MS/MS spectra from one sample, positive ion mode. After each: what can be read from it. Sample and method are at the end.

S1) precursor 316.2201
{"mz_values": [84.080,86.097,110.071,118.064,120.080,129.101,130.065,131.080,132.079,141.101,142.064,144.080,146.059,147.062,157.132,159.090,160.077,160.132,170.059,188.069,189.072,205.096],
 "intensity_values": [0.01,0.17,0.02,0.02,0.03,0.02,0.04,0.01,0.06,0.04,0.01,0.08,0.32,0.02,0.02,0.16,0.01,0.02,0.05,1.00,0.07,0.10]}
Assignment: Tentative composition C15H30N3O4+. Much of the strong signal is not assigned to this ion. It comes off at 213 s.

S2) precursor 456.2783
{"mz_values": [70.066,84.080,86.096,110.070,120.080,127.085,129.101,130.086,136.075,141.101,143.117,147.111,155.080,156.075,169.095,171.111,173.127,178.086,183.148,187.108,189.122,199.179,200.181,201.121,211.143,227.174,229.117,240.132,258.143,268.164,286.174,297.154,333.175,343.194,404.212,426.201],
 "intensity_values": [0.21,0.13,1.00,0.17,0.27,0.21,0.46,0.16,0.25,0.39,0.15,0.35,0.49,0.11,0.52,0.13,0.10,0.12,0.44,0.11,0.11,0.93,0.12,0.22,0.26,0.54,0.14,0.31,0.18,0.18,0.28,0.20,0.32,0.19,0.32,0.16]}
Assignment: C21H38N5O6+; most likely C21H37N5O6 as [M+H]+. No structure assigned. This scan alone may not settle the call. It comes off at 214 s.
Assigned peaks: 333.175 C13H25N4O6+ | 297.154 C13H21N4O4+ | 286.174 C13H24N3O4+ | 268.164 C13H22N3O3+ | 258.143 C11H20N3O4+ | 229.117 C10H17N2O4+ | 227.174 C12H23N2O2+ | 187.108 C8H15N2O3+ | 183.148 C10H19N2O+ | 178.086 C10H12NO2+ | 173.127 C8H17N2O2+ | 169.095 C6H11N5O+• | 155.080 C7H11N2O2+ | 143.117 C7H15N2O+ | 141.101 C7H13N2O+ | 136.075 C8H10NO+ | 130.086 C6H12NO2+ | 86.096 C5H12N+ | 84.080 C5H10N+

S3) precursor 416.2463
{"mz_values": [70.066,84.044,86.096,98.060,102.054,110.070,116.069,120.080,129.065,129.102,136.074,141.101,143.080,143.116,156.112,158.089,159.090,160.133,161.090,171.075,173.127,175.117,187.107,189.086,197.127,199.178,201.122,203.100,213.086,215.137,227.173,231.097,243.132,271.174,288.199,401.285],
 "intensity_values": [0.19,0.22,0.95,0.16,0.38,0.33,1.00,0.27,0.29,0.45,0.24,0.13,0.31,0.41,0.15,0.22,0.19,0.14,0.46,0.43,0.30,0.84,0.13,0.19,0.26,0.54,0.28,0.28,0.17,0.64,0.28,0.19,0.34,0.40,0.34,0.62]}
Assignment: By mass alone: 160.133 C8H18NO2+, 156.112 C7H14N3O+, 129.065 C5H9N2O2+, 110.070 C5H8N3+, 102.054 C4H8NO2+, 98.060 C5H8NO+, 86.096 C5H12N+, 84.044 C4H6NO+, 70.066 C4H8N+. Possible markers: 110.070 (histidine immonium), 86.096 (leucine or isoleucine immonium), 84.044 (glutamate or glutamine fragment). Formula: undetermined. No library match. It comes off at 215 s.

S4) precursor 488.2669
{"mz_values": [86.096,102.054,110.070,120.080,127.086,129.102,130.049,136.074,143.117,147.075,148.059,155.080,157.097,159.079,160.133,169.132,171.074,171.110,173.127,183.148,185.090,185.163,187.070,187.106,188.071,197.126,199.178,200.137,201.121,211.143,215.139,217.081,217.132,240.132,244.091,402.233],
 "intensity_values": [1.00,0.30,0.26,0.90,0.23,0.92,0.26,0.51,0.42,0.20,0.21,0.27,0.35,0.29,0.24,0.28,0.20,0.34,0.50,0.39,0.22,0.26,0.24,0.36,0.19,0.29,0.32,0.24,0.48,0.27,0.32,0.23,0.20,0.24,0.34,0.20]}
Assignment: By mass alone: 157.097 C7H13N2O2+, 147.075 C5H11N2O3+, 110.070 C5H8N3+, 102.054 C4H8NO2+, 86.096 C5H12N+. Possible markers: 110.070 (histidine immonium), 86.096 (leucine or isoleucine immonium). Formula: undetermined. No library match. It comes off at 216 s.

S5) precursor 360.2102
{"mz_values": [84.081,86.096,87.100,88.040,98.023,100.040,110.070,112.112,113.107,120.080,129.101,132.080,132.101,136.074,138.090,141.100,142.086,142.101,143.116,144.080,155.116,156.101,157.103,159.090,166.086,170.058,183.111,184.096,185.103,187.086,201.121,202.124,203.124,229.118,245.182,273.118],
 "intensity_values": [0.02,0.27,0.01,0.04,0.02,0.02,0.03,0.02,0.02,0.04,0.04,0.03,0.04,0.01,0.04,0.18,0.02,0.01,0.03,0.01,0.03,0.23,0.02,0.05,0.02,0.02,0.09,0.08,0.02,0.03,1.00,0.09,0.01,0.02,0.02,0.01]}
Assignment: Tentative composition C16H30N3O6+. This scan alone may not settle the call. It comes off at 217 s.

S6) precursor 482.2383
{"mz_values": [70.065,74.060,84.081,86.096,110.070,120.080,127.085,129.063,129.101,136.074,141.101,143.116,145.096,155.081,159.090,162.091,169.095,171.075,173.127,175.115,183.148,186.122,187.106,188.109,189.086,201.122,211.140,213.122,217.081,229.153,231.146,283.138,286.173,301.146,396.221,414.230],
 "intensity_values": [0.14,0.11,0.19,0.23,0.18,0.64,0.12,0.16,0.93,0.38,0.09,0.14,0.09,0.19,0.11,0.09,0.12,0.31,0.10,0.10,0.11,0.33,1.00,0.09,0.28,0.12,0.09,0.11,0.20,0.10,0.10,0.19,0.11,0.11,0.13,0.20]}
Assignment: By mass alone: 171.075 C7H11N2O3+, 110.070 C5H8N3+, 86.096 C5H12N+, 84.081 C5H10N+, 74.060 C3H8NO+, 70.065 C4H8N+. Possible markers: 110.070 (histidine immonium), 86.096 (leucine or isoleucine immonium), 84.081 (lysine or pipecolate immonium). Formula: undetermined. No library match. It comes off at 217 s.

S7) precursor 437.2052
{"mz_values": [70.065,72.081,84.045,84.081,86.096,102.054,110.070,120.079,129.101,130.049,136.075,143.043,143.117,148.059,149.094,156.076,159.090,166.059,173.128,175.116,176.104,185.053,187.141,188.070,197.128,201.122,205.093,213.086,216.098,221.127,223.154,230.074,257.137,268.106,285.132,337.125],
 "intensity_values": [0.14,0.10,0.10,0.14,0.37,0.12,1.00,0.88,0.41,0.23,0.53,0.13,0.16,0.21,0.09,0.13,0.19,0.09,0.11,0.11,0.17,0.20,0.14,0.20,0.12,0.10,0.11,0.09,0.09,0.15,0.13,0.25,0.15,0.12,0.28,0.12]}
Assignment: By mass alone: 156.076 C6H10N3O2+, 130.049 C5H8NO3+, 102.054 C4H8NO2+, 86.096 C5H12N+, 84.081 C5H10N+, 84.045 C4H6NO+, 72.081 C4H10N+, 70.065 C4H8N+. Possible markers: 86.096 (leucine or isoleucine immonium). Formula: undetermined. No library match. It comes off at 217 s.

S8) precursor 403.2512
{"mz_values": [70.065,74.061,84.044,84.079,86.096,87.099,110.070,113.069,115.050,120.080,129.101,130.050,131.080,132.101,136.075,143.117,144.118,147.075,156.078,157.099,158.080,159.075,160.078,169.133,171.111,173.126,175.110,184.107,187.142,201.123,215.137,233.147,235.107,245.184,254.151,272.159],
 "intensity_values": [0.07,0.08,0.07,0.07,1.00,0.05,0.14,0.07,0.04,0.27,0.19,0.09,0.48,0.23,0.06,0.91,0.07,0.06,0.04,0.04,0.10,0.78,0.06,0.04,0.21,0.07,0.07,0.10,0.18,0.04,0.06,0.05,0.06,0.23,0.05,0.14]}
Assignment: By mass alone: 159.075 C6H11N2O3+, 147.075 C5H11N2O3+, 136.075 C8H10NO+, 131.080 C5H11N2O2+, 86.096 C5H12N+, 84.044 C4H6NO+, 74.061 C3H8NO+, 70.065 C4H8N+. Possible markers: 86.096 (leucine or isoleucine immonium). Formula: undetermined. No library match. It comes off at 217 s.

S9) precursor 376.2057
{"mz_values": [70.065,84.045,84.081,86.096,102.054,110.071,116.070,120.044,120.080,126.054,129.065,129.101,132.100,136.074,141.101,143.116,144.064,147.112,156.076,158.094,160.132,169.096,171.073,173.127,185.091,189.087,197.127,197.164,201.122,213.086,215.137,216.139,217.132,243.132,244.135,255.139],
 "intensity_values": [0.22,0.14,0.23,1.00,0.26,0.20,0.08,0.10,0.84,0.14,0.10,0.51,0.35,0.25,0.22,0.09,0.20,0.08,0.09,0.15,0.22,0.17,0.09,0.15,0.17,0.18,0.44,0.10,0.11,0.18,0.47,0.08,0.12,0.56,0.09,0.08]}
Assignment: Losses from the precursor: C8H13NO5 to 173.127. By mass alone: 156.076 C6H10N3O2+, 147.112 C6H15N2O2+, 144.064 C6H10NO3+, 129.065 C5H9N2O2+, 116.070 C5H10NO2+, 110.071 C5H8N3+, 102.054 C4H8NO2+, 86.096 C5H12N+, 84.081 C5H10N+, 84.045 C4H6NO+, 70.065 C4H8N+. Possible markers: 110.071 (histidine immonium), 86.096 (leucine or isoleucine immonium), 84.081 (lysine or pipecolate immonium). Formula: undetermined. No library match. It comes off at 218 s.

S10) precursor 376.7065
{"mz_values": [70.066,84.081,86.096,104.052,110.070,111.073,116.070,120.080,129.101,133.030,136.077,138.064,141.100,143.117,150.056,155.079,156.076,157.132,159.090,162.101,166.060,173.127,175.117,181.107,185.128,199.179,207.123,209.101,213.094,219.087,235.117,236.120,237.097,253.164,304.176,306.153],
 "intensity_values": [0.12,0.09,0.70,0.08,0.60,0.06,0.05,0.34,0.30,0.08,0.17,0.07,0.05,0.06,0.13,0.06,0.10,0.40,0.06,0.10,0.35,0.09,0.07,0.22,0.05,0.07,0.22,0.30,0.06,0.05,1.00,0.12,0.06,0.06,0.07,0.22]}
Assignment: By mass alone: 162.101 C9H12N3+, 156.076 C6H10N3O2+, 110.070 C5H8N3+, 86.096 C5H12N+, 84.081 C5H10N+, 70.066 C4H8N+. Possible markers: 110.070 (histidine immonium), 86.096 (leucine or isoleucine immonium). Formula: undetermined. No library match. It comes off at 220 s.

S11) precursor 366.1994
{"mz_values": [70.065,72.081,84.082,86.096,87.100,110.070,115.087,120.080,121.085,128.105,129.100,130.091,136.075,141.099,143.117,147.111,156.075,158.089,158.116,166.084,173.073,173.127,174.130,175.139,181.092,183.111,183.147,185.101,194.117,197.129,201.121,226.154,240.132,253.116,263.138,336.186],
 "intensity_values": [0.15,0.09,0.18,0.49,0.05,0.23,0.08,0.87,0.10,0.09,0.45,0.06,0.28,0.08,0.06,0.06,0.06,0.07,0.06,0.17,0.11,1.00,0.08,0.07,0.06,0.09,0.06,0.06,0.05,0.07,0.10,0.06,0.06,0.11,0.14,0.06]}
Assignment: Composition C18H28N3O5+; not identified further. Likely class: Polypeptides. This scan alone may not settle the call. It comes off at 221 s.
Assigned peaks: 263.138 C14H19N2O3+ | 253.116 C12H17N2O4+ | 226.154 C11H20N3O2+ | 194.117 C11H16NO2+ | 158.116 C8H16NO2+ | 156.075 C6H10N3O2+ | 143.117 C7H15N2O+ | 136.075 C8H10NO+ | 115.087 C5H11N2O+ | 86.096 C5H12N+ | 72.081 C4H10N+ | 70.065 C4H8N+

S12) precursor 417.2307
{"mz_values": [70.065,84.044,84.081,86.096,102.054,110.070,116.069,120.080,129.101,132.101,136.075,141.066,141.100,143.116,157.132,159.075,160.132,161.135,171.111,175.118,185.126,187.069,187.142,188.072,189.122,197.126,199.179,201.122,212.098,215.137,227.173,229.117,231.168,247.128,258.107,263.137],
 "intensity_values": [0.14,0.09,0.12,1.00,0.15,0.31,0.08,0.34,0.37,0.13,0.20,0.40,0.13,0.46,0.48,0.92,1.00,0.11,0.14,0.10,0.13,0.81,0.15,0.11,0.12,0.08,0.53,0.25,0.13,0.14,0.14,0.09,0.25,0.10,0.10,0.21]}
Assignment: By mass alone: 159.075 C6H11N2O3+, 141.066 C6H9N2O2+, 110.070 C5H8N3+, 102.054 C4H8NO2+, 86.096 C5H12N+, 84.081 C5H10N+, 84.044 C4H6NO+, 70.065 C4H8N+. Possible markers: 110.070 (histidine immonium), 86.096 (leucine or isoleucine immonium). Formula: undetermined. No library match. It comes off at 222 s.

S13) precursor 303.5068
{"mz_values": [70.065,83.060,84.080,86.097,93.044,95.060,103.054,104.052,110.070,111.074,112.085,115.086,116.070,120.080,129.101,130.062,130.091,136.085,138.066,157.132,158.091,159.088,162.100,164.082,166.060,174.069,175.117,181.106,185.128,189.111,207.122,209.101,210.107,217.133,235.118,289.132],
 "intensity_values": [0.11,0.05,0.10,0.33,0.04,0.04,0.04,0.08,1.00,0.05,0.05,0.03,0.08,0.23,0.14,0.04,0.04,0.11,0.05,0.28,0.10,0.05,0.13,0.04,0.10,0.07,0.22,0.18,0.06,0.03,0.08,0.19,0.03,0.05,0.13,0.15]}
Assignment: By mass alone: 86.097 C5H12N+, 84.080 C5H10N+, 70.065 C4H8N+. Possible markers: 86.097 (leucine or isoleucine immonium). Formula: undetermined. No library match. It comes off at 223 s.

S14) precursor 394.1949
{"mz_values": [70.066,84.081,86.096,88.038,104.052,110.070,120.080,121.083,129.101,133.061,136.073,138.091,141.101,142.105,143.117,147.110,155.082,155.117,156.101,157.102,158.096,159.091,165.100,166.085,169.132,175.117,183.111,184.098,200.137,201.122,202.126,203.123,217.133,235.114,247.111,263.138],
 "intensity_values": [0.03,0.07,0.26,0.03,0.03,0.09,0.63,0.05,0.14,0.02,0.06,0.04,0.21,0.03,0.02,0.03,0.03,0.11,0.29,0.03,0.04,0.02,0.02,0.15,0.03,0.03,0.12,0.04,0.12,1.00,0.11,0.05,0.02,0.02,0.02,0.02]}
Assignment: C19H28N3O6+; most likely C19H27N3O6 as [M+H]+. No structure assigned. It comes off at 225 s.

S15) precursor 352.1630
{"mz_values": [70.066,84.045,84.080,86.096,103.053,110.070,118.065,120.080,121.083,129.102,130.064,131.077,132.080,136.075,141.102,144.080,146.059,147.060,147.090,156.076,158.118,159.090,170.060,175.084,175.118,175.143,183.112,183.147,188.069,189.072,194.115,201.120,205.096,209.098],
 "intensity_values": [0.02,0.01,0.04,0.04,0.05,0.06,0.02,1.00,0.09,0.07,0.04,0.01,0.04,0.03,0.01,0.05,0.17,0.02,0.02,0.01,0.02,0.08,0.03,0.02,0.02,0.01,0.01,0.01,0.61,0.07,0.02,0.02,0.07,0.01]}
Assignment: [M+H]+ of C20H21N3O3; probably H-phe-trp-oh, NC(Cc1ccccc1)C(=O)NC(Cc1c[nH]c2ccccc12)C(=O)O or a near isomer. Likely class: Carboxylic acids and derivatives. It comes off at 227 s.
Possible structures for C20H21N3O3 [M+H]+ (probability): H-phe-trp-oh, NC(Cc1ccccc1)C(=O)NC(Cc1c[nH]c2ccccc12)C(=O)O (0.88) | not listed (0.12)
Assigned peaks: 205.096 C11H13N2O2+ | 144.080 C10H10N+ | 132.080 C9H10N+ | 86.096 C5H12N+

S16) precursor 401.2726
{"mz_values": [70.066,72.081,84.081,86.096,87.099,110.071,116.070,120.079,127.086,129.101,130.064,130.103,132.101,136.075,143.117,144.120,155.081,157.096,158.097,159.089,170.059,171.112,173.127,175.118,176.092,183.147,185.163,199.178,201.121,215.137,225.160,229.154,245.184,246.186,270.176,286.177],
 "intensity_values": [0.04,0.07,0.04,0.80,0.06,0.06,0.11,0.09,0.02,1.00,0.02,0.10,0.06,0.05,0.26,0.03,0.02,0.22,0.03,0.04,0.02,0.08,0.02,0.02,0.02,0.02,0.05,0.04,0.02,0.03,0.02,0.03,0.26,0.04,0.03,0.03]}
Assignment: C19H37N4O5+; most likely C19H36N4O5 as [M+H]+. No structure assigned. It comes off at 227 s.
Assigned peaks: 171.112 C8H15N2O2+ | 157.096 C7H13N2O2+ | 143.117 C7H15N2O+ | 136.075 C8H10NO+ | 132.101 C6H14NO2+ | 116.070 C5H10NO2+ | 110.071 C5H8N3+ | 86.096 C5H12N+ | 84.081 C5H10N+ | 72.081 C4H10N+

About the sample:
Source given for the study: food metagenome
Mass spectrometer: maXis
Study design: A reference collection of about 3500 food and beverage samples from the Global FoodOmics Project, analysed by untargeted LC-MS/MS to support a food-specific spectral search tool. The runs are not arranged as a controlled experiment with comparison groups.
Material: food and beverage
Extract: ethanol
Method: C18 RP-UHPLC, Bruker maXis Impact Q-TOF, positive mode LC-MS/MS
Title: Global Foodomics dataset 3500
Accession: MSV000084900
